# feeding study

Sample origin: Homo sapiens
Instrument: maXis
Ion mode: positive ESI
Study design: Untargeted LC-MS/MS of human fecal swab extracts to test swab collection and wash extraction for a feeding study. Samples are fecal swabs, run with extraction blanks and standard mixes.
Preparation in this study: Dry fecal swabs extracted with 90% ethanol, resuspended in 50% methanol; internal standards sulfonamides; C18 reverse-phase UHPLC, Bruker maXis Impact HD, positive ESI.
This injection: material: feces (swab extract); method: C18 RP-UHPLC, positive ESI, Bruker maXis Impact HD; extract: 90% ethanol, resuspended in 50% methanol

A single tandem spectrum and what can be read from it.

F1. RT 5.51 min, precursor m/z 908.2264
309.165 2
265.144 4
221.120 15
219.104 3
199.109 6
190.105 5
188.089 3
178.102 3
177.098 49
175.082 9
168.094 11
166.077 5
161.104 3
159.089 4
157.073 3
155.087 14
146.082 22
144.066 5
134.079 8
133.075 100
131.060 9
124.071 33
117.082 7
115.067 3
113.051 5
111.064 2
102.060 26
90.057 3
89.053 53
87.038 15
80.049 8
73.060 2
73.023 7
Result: Fragments with one fitting formula: 155.087 C12H11+, 146.082 C6H12NO3+. Formula: undetermined. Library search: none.
